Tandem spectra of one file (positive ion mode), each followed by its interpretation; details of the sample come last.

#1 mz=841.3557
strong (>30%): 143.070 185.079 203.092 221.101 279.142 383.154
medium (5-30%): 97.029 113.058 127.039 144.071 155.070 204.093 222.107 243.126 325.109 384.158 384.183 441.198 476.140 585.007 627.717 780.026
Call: Ion C33H61O24+, likely [M+H]+ of C33H60O24; structure open. Confidence 0.75. tR 134 s.

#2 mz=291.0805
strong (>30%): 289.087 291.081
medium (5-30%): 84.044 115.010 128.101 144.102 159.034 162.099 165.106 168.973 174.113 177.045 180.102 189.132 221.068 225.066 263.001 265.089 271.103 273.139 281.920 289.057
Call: By mass alone: 84.044 C4H6NO+. Commonly read as 84.044 (glutamate or glutamine fragment), though other structures fit. tR 141 s.

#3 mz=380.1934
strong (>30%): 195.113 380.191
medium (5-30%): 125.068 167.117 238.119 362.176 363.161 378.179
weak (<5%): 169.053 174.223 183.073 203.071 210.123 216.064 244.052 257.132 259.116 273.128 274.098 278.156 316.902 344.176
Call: Ion formula probably C17H26N5O5+. Confidence 0.56. tR 133 s.

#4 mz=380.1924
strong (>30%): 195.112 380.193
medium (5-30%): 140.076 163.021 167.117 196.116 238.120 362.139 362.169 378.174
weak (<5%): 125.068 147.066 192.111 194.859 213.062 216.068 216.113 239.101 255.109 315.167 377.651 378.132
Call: By mass alone: 167.117 C9H15N2O+. tR 132 s.

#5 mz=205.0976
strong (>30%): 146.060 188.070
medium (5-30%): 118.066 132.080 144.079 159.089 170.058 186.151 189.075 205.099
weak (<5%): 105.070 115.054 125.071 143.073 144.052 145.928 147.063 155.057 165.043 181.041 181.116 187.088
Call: [M+H]+ of C11H12N2O2, probably Tryptophan, NC(Cc1c[nH]c2ccccc12)C(=O)O. A better scan would help confirm this. Confidence 0.83. tR 135 s.
Possible structures for C11H12N2O2 [M+H]+ (probability): Tryptophan, NC(Cc1c[nH]c2ccccc12)C(=O)O: 83% | none of these: 17%

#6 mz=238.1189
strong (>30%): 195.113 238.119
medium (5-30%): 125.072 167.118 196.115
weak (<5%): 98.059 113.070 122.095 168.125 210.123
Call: Ion formula probably C11H16N3O3+. Confidence 0.50. tR 122 s.
Possible structures for C11H15N3O3 [M+H]+ (probability): O=C=NCCCCN1C(=O)C2CCCN2C1=O (in silico): 10% | none of these: 90%

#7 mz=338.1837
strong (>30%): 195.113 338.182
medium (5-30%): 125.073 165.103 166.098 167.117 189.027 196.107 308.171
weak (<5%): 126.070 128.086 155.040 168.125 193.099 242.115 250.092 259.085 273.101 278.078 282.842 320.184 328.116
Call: Ion formula probably C18H25N3NaO2+. Confidence 0.68. tR 131 s.

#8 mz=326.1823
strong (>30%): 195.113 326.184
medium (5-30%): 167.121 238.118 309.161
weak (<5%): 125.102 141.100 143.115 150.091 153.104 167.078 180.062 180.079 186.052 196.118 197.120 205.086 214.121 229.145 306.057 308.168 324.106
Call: Ion C14H24N5O4+, likely [M+H]+ of C14H23N5O4; structure open. A better scan would help confirm this. Confidence 0.71. tR 136 s.
Possible structures for C14H23N5O4 [M+H]+ (probability): NC(=O)CC(NC(=O)C1CCCN1C(=O)C1CCCN1)C(N)=O: 9% | NCCCC1NC(=O)C2CCCN2C(=O)CNC(=O)CNC1=O (in silico): 3% | none of these: 88%

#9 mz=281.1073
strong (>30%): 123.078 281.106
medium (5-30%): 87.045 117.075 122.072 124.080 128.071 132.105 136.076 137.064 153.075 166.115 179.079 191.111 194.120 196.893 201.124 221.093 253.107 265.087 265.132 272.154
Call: Ion formula probably C12H17N4O2S+. A better scan would help confirm this. tR 134 s.

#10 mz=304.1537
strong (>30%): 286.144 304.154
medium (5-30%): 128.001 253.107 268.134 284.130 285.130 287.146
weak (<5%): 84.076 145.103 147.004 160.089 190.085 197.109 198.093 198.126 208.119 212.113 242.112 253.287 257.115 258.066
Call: Ion C17H22NO4+, likely [M+H]+ of C17H21NO4; structure open. Confidence 0.86. tR 125 s.
Possible structures for C17H21NO4 [M+H]+ (probability): Hydromorphinol, CN1CCC23c4c5ccc(O)c4OC2C(O)CCC3(O)C1C5: 47% | nor-6-Oxycodol, COc1ccc2c3c1OC1C(O)CCC4(O)C(C2)NCCC314: 10% | Carinatine, COc1cc2c(cc1O)C1C(O)C(CO)C=C3CCN(C2)C31: 5% | none of these: 38%

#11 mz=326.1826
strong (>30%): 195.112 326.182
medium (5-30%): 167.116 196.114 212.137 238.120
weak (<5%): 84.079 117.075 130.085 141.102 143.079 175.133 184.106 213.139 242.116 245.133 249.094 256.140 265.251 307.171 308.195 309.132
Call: Ion C14H24N5O4+, likely [M+H]+ of C14H23N5O4; structure open. A better scan would help confirm this. Confidence 0.71. tR 133 s.
Possible structures for C14H23N5O4 [M+H]+ (probability): NC(=O)CC(NC(=O)C1CCCN1C(=O)C1CCCN1)C(N)=O: 9% | NCCCC1NC(=O)C2CCCN2C(=O)CNC(=O)CNC1=O (in silico): 3% | none of these: 88%

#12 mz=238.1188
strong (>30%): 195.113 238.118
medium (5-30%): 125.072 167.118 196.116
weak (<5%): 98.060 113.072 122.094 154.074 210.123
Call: Ion formula probably C11H16N3O3+. Confidence 0.50. tR 121 s.
Possible structures for C11H15N3O3 [M+H]+ (probability): O=C=NCCCCN1C(=O)C2CCCN2C1=O (in silico): 10% | none of these: 90%

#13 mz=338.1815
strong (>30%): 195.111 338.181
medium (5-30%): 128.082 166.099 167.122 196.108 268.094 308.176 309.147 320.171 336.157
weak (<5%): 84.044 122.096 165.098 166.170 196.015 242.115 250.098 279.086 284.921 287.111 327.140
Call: Losses from the precursor: H2O to 320.171. By mass alone: 122.096 C8H12N+, 84.044 C4H6NO+. tR 129 s.

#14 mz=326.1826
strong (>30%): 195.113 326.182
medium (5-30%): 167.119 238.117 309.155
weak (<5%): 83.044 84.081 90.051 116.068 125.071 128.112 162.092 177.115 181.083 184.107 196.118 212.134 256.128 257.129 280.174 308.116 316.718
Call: Ion C14H24N5O4+, likely [M+H]+ of C14H23N5O4; structure open. Confidence 0.72. tR 133 s.
Possible structures for C14H23N5O4 [M+H]+ (probability): NC(=O)CC(NC(=O)C1CCCN1C(=O)C1CCCN1)C(N)=O: 10% | NCCCC1NC(=O)C2CCCN2C(=O)CNC(=O)CNC1=O (in silico): 4% | none of these: 86%

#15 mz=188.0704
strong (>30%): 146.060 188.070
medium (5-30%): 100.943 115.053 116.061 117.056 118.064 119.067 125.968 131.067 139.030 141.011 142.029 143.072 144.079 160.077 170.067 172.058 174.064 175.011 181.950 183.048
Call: Ion formula C11H10NO2+; adduct and structure open. tR 134 s.

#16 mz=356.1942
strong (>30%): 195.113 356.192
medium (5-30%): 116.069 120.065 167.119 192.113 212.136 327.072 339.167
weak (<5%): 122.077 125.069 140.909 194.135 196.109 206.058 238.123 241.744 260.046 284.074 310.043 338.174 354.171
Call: Losses from the precursor: NH3 to 339.167. By mass alone: 120.065 C4H10NO3+. tR 128 s.

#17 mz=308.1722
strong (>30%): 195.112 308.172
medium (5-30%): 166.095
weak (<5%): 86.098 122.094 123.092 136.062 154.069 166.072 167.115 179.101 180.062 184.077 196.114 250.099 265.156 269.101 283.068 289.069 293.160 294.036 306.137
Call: Ion C14H22N5O3+, likely [M+H]+ of C14H21N5O3; structure open. A better scan would help confirm this. Confidence 0.76. tR 132 s.

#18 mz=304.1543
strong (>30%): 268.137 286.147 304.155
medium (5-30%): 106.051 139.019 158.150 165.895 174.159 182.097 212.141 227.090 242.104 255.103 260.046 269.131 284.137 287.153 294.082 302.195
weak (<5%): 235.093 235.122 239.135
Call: Ion formula probably C17H22NO4+. tR 127 s.

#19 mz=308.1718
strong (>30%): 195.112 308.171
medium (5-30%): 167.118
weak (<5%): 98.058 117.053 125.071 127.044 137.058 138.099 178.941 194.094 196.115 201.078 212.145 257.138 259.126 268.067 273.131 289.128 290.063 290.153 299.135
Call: Ion C14H22N5O3+, likely [M+H]+ of C14H21N5O3; structure open. A better scan would help confirm this. Confidence 0.76. tR 132 s.

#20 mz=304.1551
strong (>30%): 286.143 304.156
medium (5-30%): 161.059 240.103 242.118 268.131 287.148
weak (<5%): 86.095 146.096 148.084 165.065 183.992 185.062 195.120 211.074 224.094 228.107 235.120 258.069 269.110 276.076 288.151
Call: Ion formula probably C17H22NO4+. Confidence 0.73. tR 125 s.
Possible structures for C17H21NO4 [M+H]+ (probability): Hydromorphinol, CN1CCC23c4c5ccc(O)c4OC2C(O)CCC3(O)C1C5: 47% | nor-6-Oxycodol, COc1ccc2c3c1OC1C(O)CCC4(O)C(C2)NCCC314: 4% | none of these: 49%

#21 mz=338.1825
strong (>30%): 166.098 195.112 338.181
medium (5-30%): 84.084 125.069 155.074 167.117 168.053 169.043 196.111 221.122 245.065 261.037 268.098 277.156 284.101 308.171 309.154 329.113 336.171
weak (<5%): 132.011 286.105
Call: Ion formula probably C15H24N5O4+. Confidence 0.68. tR 128 s.
Possible structures for C15H23N5O4 [M+H]+ (probability): Kyotorphin, N=C(N)NCCCC(NC(=O)C(N)Cc1ccc(O)cc1)C(=O)O: 11% | none of these: 89%

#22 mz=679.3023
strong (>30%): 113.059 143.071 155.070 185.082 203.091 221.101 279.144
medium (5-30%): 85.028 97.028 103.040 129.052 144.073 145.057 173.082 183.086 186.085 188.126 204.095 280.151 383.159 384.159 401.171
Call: Ion C27H51O19+, likely [M+H]+ of C27H50O19; structure open. Confidence 0.80. tR 140 s.

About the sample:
Organism: Homo sapiens
MS platform: maXis impact HD
Run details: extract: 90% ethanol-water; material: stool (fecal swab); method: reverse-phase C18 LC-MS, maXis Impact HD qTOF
Study: American Gut Phase 1 - Metabolomics
MassIVE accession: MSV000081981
